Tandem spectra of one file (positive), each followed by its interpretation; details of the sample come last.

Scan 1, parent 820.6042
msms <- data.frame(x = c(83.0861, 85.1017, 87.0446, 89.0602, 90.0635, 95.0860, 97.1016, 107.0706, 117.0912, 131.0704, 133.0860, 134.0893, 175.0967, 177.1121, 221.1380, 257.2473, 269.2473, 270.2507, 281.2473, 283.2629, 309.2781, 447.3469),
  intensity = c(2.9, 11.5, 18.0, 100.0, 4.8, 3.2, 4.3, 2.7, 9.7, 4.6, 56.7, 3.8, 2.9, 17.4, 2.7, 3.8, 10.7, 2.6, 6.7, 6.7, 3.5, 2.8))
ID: Small ions: 133.0860 C6H13O3+, 117.0912 C6H13O2+, 89.0602 C4H9O2+, 87.0446 C4H7O2+, 85.1017 C6H13+. Observed at 5.5 min.

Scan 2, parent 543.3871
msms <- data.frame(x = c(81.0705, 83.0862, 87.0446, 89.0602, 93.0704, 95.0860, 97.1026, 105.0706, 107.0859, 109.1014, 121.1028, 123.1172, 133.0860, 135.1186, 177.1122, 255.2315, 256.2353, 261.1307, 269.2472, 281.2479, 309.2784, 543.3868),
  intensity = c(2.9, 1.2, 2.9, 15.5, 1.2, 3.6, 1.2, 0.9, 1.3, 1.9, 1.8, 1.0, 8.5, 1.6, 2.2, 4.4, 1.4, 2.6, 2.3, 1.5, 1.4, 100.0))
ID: C30H55O8+; most likely C30H54O8 as [M+H]+. No structure assigned. A better scan would help confirm this. Observed at 5.5 min.
Peaks: 543.3868 C30H55O8+ precursor; 309.2784 C20H37O2+; 281.2479 C18H33O2+; 269.2472 C17H33O2+; 255.2315 C16H31O2+; 123.1172 C9H15+; 109.1014 C8H13+; 107.0859 C8H11+; 105.0706 C8H9+; 95.0860 C7H11+; 93.0704 C7H9+; 87.0446 C4H7O2+; 83.0862 C6H11+; 81.0705 C6H9+

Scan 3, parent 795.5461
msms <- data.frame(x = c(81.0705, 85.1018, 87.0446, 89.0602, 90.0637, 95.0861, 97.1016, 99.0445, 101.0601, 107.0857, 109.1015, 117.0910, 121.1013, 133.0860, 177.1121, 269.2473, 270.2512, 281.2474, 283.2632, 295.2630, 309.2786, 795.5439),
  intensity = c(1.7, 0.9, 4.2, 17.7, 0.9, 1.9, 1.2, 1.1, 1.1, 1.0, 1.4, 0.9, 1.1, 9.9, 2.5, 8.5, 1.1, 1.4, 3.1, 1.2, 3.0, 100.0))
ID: Small ions: 133.0860 C6H13O3+, 121.1013 C9H13+, 117.0910 C6H13O2+, 109.1015 C8H13+, 107.0857 C8H11+, 101.0601 C5H9O2+, 99.0445 C5H7O2+, 97.1016 C7H13+, 95.0861 C7H11+, 89.0602 C4H9O2+, 87.0446 C4H7O2+, 81.0705 C6H9+. Observed at 5.5 min.

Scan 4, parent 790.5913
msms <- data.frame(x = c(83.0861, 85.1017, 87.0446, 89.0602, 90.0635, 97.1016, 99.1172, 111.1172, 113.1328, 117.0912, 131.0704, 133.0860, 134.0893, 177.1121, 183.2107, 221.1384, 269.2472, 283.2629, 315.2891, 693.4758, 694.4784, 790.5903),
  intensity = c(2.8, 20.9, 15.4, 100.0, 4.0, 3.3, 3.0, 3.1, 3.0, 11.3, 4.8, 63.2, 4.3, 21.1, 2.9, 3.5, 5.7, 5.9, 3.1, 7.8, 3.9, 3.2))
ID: C39H84NO14+; most likely C39H80O14 as [M+NH4]+. No structure assigned. Observed at 5.5 min.
Candidates for C39H80O14 [M+NH4]+, with the chance of each: 45% CCCCCCCCCCCCCOCCOCCOCCOCCOCCOCCOCCOCCOCCOCCOCCOCCOCCO; 5% CC(C)CCCCCCCCCCOCCOCCOCCOCCOCCOCCOCCOCCOCCOCCOCCOCCOCCO; 50% none of these
Peaks: 790.5903 C39H84NO14+ precursor; 283.2629 C18H35O2+; 269.2472 C17H33O2+; 177.1121 C8H17O4+; 133.0860 C6H13O3+; 131.0704 C6H11O3+; 117.0912 C6H13O2+; 89.0602 C4H9O2+; 87.0446 C4H7O2+; 85.1017 C6H13+

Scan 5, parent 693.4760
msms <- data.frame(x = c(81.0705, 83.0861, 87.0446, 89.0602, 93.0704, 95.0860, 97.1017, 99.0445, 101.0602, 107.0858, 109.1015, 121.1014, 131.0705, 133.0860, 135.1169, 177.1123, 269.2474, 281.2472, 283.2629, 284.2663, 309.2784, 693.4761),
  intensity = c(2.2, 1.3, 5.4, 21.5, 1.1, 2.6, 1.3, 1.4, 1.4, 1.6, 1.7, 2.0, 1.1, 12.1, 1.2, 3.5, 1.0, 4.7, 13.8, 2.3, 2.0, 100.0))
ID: C34H70NaO12+; most likely C34H70O12 as [M+Na]+. No structure assigned. Class: Organooxygen compounds. This ion alone may not settle the call. Observed at 5.5 min.
Peaks: 693.4761 C34H70NaO12+ precursor; 309.2784 C20H37O2+; 283.2629 C18H35O2+; 281.2472 C18H33O2+; 269.2474 C17H33O2+; 177.1123 C8H17O4+; 135.1169 C10H15+; 133.0860 C6H13O3+; 131.0705 C6H11O3+; 121.1014 C9H13+; 109.1015 C8H13+; 107.0858 C8H11+; 101.0602 C5H9O2+; 99.0445 C5H7O2+; 97.1017 C7H13+; 95.0860 C7H11+; 93.0704 C7H9+; 89.0602 C4H9O2+; 87.0446 C4H7O2+; 83.0861 C6H11+; 81.0705 C6H9+

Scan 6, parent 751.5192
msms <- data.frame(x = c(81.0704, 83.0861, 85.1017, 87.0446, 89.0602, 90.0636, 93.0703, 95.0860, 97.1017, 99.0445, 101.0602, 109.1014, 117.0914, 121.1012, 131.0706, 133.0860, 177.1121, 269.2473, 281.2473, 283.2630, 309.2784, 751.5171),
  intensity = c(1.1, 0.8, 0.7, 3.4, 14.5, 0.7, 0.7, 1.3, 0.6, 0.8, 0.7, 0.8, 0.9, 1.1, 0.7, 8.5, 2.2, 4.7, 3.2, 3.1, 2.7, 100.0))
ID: Tentative composition C37H76NaO13+. This ion alone may not settle the call. Observed at 5.5 min.
Peaks: 751.5171 C37H76NaO13+ precursor; 309.2784 C20H37O2+; 283.2630 C18H35O2+; 281.2473 C18H33O2+; 269.2473 C17H33O2+; 177.1121 C8H17O4+; 133.0860 C6H13O3+; 131.0706 C6H11O3+; 121.1012 C9H13+; 117.0914 C6H13O2+; 109.1014 C8H13+; 101.0602 C5H9O2+; 99.0445 C5H7O2+; 97.1017 C7H13+; 95.0860 C7H11+; 93.0703 C7H9+; 89.0602 C4H9O2+; 87.0446 C4H7O2+; 85.1017 C6H13+; 83.0861 C6H11+; 81.0704 C6H9+

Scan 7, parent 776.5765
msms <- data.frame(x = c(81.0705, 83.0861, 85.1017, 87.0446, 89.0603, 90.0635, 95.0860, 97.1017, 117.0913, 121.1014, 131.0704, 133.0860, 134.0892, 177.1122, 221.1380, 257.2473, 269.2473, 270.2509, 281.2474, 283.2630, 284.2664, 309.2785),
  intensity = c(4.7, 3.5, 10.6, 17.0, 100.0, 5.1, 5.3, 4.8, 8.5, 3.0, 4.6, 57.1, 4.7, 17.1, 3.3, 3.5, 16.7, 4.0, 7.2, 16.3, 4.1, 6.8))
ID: C38H82NO14+; most likely C38H78O14 as [M+NH4]+. No structure assigned. Observed at 5.5 min.
Candidates for C38H78O14 [M+NH4]+, with the chance of each: 30% CCCCCCCCCCCCOCCOCCOCCOCCOCCOCCOCCOCCOCCOCCOCCOCCOCCO; 70% none of these
Peaks: 309.2785 C20H37O2+; 283.2630 C18H35O2+; 281.2474 C18H33O2+; 269.2473 C17H33O2+; 177.1122 C8H17O4+; 133.0860 C6H13O3+; 131.0704 C6H11O3+; 117.0913 C6H13O2+; 97.1017 C7H13+; 95.0860 C7H11+; 89.0603 C4H9O2+; 87.0446 C4H7O2+; 85.1017 C6H13+; 81.0705 C6H9+

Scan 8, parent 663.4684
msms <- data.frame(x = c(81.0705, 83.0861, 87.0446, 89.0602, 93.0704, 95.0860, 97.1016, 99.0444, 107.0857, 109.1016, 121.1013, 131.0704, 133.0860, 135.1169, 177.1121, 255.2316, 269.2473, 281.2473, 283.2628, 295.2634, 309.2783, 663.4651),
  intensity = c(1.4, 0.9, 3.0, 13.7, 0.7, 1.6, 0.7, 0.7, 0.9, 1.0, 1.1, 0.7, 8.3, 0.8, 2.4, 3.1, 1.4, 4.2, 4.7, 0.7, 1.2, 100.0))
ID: Formula candidates: C35H67O11+ 0.54. The first would be C35H66O11 as [M+H]+. If C35H67O11+: fragment formulas: 309.2783 C20H37O2+, 295.2634 C19H35O2+, 283.2628 C18H35O2+, 281.2473 C18H33O2+, 269.2473 C17H33O2+, 255.2316 C16H31O2+, 177.1121 C8H17O4+, 135.1169 C10H15+, 133.0860 C6H13O3+, 131.0704 C6H11O3+, 121.1013 C9H13+, 109.1016 C8H13+, 107.0857 C8H11+, 99.0444 C5H7O2+, 97.1016 C7H13+, 95.0860 C7H11+, 93.0704 C7H9+, 89.0602 C4H9O2+, 87.0446 C4H7O2+, 83.0861 C6H11+, 81.0705 C6H9+. Observed at 5.5 min.

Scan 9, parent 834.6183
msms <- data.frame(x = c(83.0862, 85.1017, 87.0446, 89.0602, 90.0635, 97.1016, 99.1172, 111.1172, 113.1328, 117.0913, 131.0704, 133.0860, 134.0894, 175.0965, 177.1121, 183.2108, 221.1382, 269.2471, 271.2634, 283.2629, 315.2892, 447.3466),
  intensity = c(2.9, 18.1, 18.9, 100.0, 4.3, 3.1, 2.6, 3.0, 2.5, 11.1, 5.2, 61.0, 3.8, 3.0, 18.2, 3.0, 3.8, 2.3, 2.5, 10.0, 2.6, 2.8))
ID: Tentatively CCCCCCCCCCCCCOCCOCCOCCOCCOCCOCCOCCOCCOCCOCCOCCOCCOCCOCCO or a related isomer (C41H84O15, [M+NH4]+). Class: Organooxygen compounds. Observed at 5.5 min.
Candidates for C41H84O15 [M+NH4]+, with the chance of each: 37% CCCCCCCCCCCCCOCCOCCOCCOCCOCCOCCOCCOCCOCCOCCOCCOCCOCCOCCO; 5% CC(C)CCCCCCCCCCOCCOCCOCCOCCOCCOCCOCCOCCOCCOCCOCCOCCOCCOCCO; 58% none of these
Peaks: 283.2629 C18H35O2+; 177.1121 C8H17O4+; 133.0860 C6H13O3+; 131.0704 C6H11O3+; 117.0913 C6H13O2+; 89.0602 C4H9O2+; 87.0446 C4H7O2+; 85.1017 C6H13+

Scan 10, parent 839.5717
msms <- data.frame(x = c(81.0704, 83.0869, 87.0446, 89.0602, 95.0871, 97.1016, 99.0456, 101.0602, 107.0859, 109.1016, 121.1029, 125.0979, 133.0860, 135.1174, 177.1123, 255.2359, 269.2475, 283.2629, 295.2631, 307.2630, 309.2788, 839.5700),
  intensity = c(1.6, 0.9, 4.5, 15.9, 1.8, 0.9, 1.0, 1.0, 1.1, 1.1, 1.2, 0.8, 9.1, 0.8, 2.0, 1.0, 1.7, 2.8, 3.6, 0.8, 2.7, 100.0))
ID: Tentative composition C41H84NaO15+. This ion alone may not settle the call. Observed at 5.5 min.
Peaks: 839.5700 C41H84NaO15+ precursor; 309.2788 C20H37O2+; 307.2630 C20H35O2+; 295.2631 C19H35O2+; 283.2629 C18H35O2+; 269.2475 C17H33O2+; 177.1123 C8H17O4+; 135.1174 C10H15+; 133.0860 C6H13O3+; 109.1016 C8H13+; 107.0859 C8H11+; 101.0602 C5H9O2+; 97.1016 C7H13+; 89.0602 C4H9O2+; 87.0446 C4H7O2+; 81.0704 C6H9+

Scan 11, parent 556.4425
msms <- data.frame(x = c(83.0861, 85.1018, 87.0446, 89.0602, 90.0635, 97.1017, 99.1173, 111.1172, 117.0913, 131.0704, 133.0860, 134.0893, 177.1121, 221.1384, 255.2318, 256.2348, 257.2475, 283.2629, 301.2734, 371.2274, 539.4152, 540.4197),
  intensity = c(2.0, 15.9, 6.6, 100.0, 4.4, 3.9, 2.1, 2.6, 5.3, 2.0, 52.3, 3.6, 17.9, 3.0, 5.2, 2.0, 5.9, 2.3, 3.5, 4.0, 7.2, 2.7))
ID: Tentatively Octaethylene glycol monododecyl ether, CCCCCCCCCCCCOCCOCCOCCOCCOCCOCCOCCOCCO or a related isomer (C28H58O9, [M+NH4]+). Class: Organooxygen compounds. Observed at 5.5 min.
Candidates for C28H58O9 [M+NH4]+, with the chance of each: 58% Octaethylene glycol monododecyl ether, CCCCCCCCCCCCOCCOCCOCCOCCOCCOCCOCCOCCO; 42% none of these
Peaks: 539.4152 C28H59O9+ loss of NH3; 257.2475 C16H33O2+; 255.2318 C16H31O2+; 177.1121 C8H17O4+; 133.0860 C6H13O3+; 117.0913 C6H13O2+; 89.0602 C4H9O2+; 87.0446 C4H7O2+; 85.1018 C6H13+

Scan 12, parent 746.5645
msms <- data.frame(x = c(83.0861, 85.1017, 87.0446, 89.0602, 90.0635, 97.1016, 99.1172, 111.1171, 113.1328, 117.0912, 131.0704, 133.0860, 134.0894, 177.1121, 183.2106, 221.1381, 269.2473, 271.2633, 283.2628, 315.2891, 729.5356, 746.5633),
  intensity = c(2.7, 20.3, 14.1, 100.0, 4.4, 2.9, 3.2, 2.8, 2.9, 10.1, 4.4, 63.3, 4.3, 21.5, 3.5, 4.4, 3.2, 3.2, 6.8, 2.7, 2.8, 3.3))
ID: Tentatively CCCCCCCCCCCCCOCCOCCOCCOCCOCCOCCOCCOCCOCCOCCOCCOCCO or a related isomer (C37H76O13, [M+NH4]+). Observed at 5.5 min.
Candidates for C37H76O13 [M+NH4]+, with the chance of each: 37% CCCCCCCCCCCCCOCCOCCOCCOCCOCCOCCOCCOCCOCCOCCOCCOCCO; 4% CC(C)CCCCCCCCCCOCCOCCOCCOCCOCCOCCOCCOCCOCCOCCOCCOCCO; 59% none of these
Peaks: 746.5633 C37H80NO13+ precursor; 283.2628 C18H35O2+; 221.1381 C10H21O5+; 177.1121 C8H17O4+; 133.0860 C6H13O3+; 131.0704 C6H11O3+; 117.0912 C6H13O2+; 89.0602 C4H9O2+; 87.0446 C4H7O2+; 85.1017 C6H13+

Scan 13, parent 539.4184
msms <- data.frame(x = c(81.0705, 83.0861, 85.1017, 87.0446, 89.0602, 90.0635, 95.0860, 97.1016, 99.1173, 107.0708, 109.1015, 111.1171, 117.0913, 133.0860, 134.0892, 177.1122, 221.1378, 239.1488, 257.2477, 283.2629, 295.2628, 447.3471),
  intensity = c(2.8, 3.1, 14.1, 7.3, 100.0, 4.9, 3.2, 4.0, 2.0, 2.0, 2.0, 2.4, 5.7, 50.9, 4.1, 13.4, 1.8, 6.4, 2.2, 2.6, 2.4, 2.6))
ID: Small ions: 133.0860 C6H13O3+, 117.0913 C6H13O2+, 89.0602 C4H9O2+, 87.0446 C4H7O2+, 85.1017 C6H13+. Observed at 5.5 min.

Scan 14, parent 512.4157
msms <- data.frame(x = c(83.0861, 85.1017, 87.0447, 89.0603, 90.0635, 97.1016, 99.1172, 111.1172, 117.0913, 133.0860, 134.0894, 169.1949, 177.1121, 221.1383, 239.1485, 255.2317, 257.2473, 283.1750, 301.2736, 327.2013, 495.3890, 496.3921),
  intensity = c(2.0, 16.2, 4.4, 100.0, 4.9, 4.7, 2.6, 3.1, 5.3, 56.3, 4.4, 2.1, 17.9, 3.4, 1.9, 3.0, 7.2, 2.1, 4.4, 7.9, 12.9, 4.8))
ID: Likely Dodecylheptaglycol, CCCCCCCCCCCCOCCOCCOCCOCCOCCOCCOCCO or a close isomer (C26H54O8, [M+NH4]+). Class: Organooxygen compounds. Observed at 5.5 min.
Candidates for C26H54O8 [M+NH4]+, with the chance of each: 70% Dodecylheptaglycol, CCCCCCCCCCCCOCCOCCOCCOCCOCCOCCOCCO; 30% none of these
Peaks: 495.3890 C26H55O8+ loss of NH3; 327.2013 C14H31O8+; 257.2473 C16H33O2+; 177.1121 C8H17O4+; 133.0860 C6H13O3+; 117.0913 C6H13O2+; 97.1016 C7H13+; 89.0603 C4H9O2+; 87.0447 C4H7O2+; 85.1017 C6H13+

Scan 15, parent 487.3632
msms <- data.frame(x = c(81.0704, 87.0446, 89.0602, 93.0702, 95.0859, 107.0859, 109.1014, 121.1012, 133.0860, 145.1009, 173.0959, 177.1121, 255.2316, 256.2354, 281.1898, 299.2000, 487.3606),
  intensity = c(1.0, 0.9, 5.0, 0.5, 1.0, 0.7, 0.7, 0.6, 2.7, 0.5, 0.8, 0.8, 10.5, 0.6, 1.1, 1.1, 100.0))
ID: Formula candidates: C27H51O7+ 0.80. The first would be C27H50O7 as [M+H]+. If C27H51O7+: fragment formulas: 255.2316 C16H31O2+, 173.0959 C12H13O+, 145.1009 C11H13+, 121.1012 C9H13+, 109.1014 C8H13+, 107.0859 C8H11+, 95.0859 C7H11+, 93.0702 C7H9+, 87.0446 C4H7O2+, 81.0704 C6H9+. Observed at 5.5 min.

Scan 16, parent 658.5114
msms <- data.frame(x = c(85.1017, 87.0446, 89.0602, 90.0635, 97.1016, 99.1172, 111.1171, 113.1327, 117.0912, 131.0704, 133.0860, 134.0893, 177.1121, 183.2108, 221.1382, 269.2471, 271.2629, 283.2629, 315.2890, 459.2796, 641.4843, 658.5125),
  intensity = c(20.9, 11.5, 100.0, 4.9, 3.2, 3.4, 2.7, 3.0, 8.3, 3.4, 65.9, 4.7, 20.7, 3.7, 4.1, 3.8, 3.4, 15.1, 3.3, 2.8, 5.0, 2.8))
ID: Tentatively C13-Alcohol-10-ethoxylate, CCCCCCCCCCCCCOCCOCCOCCOCCOCCOCCOCCOCCOCCOCCO or a related isomer (C33H68O11, [M+NH4]+). Class: Organooxygen compounds. Observed at 5.5 min.
Candidates for C33H68O11 [M+NH4]+, with the chance of each: 41% C13-Alcohol-10-ethoxylate, CCCCCCCCCCCCCOCCOCCOCCOCCOCCOCCOCCOCCOCCOCCO; 5% CC(C)CCCCCCCCCCOCCOCCOCCOCCOCCOCCOCCOCCOCCOCCO; 54% none of these
Peaks: 658.5125 C33H72NO11+ precursor; 641.4843 C33H69O11+ loss of NH3; 283.2629 C18H35O2+; 221.1382 C10H21O5+; 177.1121 C8H17O4+; 133.0860 C6H13O3+; 117.0912 C6H13O2+; 89.0602 C4H9O2+; 87.0446 C4H7O2+; 85.1017 C6H13+

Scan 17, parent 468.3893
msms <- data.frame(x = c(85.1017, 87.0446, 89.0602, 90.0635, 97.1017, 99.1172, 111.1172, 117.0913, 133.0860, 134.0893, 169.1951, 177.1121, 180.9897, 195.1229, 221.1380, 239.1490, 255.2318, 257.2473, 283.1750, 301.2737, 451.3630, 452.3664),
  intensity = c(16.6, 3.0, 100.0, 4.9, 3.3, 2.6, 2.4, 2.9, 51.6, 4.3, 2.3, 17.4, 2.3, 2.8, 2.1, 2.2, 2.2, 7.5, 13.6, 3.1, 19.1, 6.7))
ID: C24H54NO7+; most likely C24H50O7 as [M+NH4]+. No structure assigned. Class: Organooxygen compounds. Observed at 5.6 min.
Candidates for C24H50O7 [M+NH4]+, with the chance of each: 38% Hexaethylene glycol monododecyl ether, CCCCCCCCCCCCOCCOCCOCCOCCOCCOCCO; 5% CCCCCCCCCCC(C)OCCOCCOCCOCCOCCOCCO (in silico); 57% none of these
Peaks: 451.3630 C24H51O7+ loss of NH3; 283.1750 C12H27O7+; 257.2473 C16H33O2+; 85.1017 C6H13+

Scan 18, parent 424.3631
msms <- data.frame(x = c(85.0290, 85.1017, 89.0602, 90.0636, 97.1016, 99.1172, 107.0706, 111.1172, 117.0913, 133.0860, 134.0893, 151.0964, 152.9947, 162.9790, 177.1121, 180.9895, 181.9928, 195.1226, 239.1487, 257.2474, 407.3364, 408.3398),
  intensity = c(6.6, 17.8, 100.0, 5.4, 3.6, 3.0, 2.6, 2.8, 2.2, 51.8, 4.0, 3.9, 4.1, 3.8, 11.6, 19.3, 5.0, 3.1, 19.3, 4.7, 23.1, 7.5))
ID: Likely Laureth-5, CCCCCCCCCCCCOCCOCCOCCOCCOCCO or a close isomer (C22H46O6, [M+NH4]+). Class: Organooxygen compounds. Observed at 5.6 min.
Candidates for C22H46O6 [M+NH4]+, with the chance of each: 72% Laureth-5, CCCCCCCCCCCCOCCOCCOCCOCCOCCO; 28% none of these
Peaks: 407.3364 C22H47O6+ loss of NH3; 239.1487 C10H23O6+; 85.1017 C6H13+; 85.0290 C4H5O2+

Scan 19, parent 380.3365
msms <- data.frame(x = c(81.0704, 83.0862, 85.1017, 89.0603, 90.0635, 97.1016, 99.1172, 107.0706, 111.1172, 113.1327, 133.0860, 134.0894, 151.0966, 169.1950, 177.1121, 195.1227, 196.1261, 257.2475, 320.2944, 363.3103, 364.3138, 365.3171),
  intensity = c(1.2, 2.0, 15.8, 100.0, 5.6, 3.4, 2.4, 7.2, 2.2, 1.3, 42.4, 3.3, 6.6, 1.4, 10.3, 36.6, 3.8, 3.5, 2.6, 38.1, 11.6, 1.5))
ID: Likely 3,6,9,12-Tetraoxatetracosan-1-ol, CCCCCCCCCCCCOCCOCCOCCOCCO or a close isomer (C20H42O5, [M+NH4]+). Class: Organooxygen compounds. Observed at 5.6 min.
Candidates for C20H42O5 [M+NH4]+, with the chance of each: 82% 3,6,9,12-Tetraoxatetracosan-1-ol, CCCCCCCCCCCCOCCOCCOCCOCCO; 6% 2-[2-[2-[2-(3-methylundecoxy)ethoxy]ethoxy]ethoxy]ethanol, CCCCCCCCC(C)CCOCCOCCOCCOCCO; 12% none of these
Peaks: 363.3103 C20H43O5+ loss of NH3; 195.1227 C8H19O5+; 151.0966 C6H15O4+; 107.0706 C4H11O3+; 85.1017 C6H13+

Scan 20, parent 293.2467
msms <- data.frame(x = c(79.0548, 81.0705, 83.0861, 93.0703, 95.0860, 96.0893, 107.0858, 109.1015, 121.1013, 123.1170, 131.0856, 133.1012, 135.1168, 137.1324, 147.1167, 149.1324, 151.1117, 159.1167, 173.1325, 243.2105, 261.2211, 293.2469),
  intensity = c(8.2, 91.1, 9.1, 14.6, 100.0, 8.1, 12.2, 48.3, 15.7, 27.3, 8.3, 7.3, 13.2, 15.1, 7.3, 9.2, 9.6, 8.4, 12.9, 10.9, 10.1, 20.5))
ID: Tentatively the lipid FA 18:3 methyl ester (C19H32O2, [M+H]+). Observed at 5.6 min.
Peaks: 293.2469 C19H33O2+ precursor; 261.2211 C18H29O+ loss of CH4O; 243.2105 C18H27+ loss of CH6O2; 159.1167 C12H15+; 151.1117 C10H15O+; 149.1324 C11H17+; 147.1167 C11H15+; 137.1324 C10H17+; 135.1168 C10H15+; 133.1012 C10H13+; 131.0856 C10H11+; 123.1170 C9H15+; 121.1013 C9H13+; 109.1015 C8H13+; 107.0858 C8H11+; 95.0860 C7H11+; 93.0703 C7H9+; 83.0861 C6H11+; 81.0705 C6H9+; 79.0548 C6H7+

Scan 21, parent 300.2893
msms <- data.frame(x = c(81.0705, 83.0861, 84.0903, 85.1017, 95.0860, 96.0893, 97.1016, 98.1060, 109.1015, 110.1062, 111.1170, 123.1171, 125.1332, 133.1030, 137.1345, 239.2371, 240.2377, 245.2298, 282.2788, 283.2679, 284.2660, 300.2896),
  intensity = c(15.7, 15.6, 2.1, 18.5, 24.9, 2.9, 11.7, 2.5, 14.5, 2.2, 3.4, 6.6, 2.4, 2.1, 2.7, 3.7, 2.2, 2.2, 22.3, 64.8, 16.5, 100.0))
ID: The ion is C18H38NO2+. Class: Organonitrogen compounds. Observed at 5.6 min.
Peaks: 300.2896 C18H38NO2+ precursor; 282.2788 C18H36NO+ loss of H2O; 239.2371 C16H31O+ loss of C2H7NO; 123.1171 C9H15+; 111.1170 C8H15+; 109.1015 C8H13+; 97.1016 C7H13+; 95.0860 C7H11+; 85.1017 C6H13+; 83.0861 C6H11+; 81.0705 C6H9+

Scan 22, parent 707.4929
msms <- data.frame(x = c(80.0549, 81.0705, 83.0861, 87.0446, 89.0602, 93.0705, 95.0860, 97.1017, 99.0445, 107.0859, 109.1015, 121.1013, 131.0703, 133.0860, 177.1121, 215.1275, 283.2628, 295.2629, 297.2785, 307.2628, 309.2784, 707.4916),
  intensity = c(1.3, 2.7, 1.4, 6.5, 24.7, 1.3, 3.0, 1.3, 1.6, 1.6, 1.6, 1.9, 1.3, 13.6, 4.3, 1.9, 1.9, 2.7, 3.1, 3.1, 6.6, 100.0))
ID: Formula candidates: C37H71O12+ 0.77. The first would be C37H70O12 as [M+H]+. If C37H71O12+: assigned ions: 309.2784 C20H37O2+, 307.2628 C20H35O2+, 297.2785 C19H37O2+, 295.2629 C19H35O2+, 283.2628 C18H35O2+, 215.1275 C11H19O4+, 177.1121 C8H17O4+, 133.0860 C6H13O3+, 131.0703 C6H11O3+, 121.1013 C9H13+, 109.1015 C8H13+, 107.0859 C8H11+, 99.0445 C5H7O2+, 97.1017 C7H13+, 95.0860 C7H11+, 93.0705 C7H9+, 89.0602 C4H9O2+, 87.0446 C4H7O2+, 83.0861 C6H11+, 81.0705 C6H9+. Observed at 5.6 min.

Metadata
Listed for the study as a whole: Homo sapiens, environmental samples
Acquired on: Orbitrap (Q-Exactive)
Study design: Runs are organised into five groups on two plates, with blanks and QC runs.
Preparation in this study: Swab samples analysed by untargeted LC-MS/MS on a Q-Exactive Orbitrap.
Material: swab
